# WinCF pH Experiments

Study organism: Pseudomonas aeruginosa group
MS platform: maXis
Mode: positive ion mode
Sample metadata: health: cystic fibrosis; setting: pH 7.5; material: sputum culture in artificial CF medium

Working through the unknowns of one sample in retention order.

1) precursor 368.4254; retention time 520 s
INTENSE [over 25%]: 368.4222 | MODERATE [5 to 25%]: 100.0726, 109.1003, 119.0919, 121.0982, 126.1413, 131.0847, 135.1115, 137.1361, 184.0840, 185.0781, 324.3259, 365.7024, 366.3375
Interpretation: Tentative composition C25H54N+.

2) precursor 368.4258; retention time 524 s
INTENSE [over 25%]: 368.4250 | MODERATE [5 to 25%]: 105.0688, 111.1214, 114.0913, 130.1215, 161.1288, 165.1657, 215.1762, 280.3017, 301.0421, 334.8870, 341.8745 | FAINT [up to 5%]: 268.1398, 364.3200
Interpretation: Tentative composition C25H54N+.

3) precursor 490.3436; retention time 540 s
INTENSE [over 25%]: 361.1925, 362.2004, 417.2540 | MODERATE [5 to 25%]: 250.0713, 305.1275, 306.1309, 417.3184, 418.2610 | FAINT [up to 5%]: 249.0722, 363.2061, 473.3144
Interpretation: Tentative composition C29H49NO3P+.
Peak assignments: 361.1925 C21H30O3P+; 362.2004 C21H31O3P+•; 417.2540 C25H38O3P+ loss of C4H11N; 473.3144 C29H46O3P+ loss of NH3
Ranked candidates for C29H45O3P [M+NH4]+: CC(C)(C)c1ccc(OP(C)(=O)Oc2ccc(C(C)(C)C)cc2C(C)(C)C)c(C(C)(C)C)c1 0.24; bis(2,4-ditert-butylphenyl) methyl phosphite, COP(Oc1ccc(C(C)(C)C)cc1C(C)(C)C)Oc1ccc(C(C)(C)C)cc1C(C)(C)C 0.07; none of these 0.69

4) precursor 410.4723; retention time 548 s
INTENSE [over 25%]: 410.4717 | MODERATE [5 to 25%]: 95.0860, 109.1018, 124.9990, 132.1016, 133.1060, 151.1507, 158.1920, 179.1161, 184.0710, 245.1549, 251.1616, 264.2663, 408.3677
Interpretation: Low-mass fragments fit 109.1018 C8H13+, 95.0860 C7H11+.

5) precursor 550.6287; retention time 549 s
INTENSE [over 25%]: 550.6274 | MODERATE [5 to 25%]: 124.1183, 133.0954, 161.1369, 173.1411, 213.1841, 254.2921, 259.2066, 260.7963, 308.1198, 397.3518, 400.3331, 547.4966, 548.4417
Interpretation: Tentative composition C38H80N+.

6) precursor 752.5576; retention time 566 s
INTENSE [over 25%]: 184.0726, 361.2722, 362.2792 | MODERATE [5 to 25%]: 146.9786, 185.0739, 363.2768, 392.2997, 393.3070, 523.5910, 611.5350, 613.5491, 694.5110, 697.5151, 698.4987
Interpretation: Tentative composition C43H79NO7P+. Class: Glycerophospholipids.
Peak assignments: 184.0726 C5H15NO4P+; 361.2722 C23H37O3+; 362.2792 C19H41NO3P+; 611.5350 C41H71O3+; 697.5151 C40H74O7P+ loss of C3H5N; 698.4987 C43H71O5P+•

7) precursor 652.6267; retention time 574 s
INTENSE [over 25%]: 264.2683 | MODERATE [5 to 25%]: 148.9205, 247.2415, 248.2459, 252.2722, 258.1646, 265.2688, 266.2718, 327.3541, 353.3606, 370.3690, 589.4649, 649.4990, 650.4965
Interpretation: A weak lead: Cer 41:1;O3, C41H81NO4, [M+H]+. Some main peaks are unassigned, so the spectrum may be mixed.

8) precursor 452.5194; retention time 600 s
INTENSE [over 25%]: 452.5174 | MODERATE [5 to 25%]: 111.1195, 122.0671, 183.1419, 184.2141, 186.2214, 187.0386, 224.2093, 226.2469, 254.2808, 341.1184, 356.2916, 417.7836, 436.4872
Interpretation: Tentative composition C31H66N+. This scan alone may not settle the call.

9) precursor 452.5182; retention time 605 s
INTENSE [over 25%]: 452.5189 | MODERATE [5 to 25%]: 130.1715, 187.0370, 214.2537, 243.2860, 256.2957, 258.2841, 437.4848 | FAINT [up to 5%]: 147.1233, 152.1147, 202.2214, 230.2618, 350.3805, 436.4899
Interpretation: Tentative composition C31H66N+. This scan alone may not settle the call.

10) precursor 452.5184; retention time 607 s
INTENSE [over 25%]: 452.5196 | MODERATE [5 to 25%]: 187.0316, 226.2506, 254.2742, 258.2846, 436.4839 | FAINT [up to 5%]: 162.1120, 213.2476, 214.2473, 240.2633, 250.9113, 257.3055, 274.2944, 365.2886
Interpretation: Tentative composition C31H66N+.

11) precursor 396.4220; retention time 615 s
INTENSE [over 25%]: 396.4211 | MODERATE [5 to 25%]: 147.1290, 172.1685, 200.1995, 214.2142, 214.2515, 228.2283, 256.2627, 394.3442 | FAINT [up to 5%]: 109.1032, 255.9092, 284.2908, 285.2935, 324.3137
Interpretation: Tentative composition C26H54NO+. This scan alone may not settle the call.

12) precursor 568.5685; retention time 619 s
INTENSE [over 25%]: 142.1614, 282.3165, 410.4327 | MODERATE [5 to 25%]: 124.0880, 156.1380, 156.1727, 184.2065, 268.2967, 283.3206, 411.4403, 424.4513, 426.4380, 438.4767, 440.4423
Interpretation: Unknown.

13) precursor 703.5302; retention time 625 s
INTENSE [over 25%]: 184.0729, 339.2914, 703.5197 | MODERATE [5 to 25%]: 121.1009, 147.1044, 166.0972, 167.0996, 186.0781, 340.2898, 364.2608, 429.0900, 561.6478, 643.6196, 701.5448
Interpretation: Low-mass fragments fit 121.1009 C9H13+.

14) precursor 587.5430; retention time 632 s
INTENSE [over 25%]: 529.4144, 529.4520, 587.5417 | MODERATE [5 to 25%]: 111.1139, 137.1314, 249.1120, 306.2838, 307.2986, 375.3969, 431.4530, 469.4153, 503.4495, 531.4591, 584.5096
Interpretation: No annotation.

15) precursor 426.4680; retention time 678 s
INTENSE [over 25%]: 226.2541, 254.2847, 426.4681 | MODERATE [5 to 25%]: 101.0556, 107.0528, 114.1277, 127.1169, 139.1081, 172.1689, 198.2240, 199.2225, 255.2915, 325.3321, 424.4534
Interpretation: Tentative composition C28H60NO+. This scan alone may not settle the call.
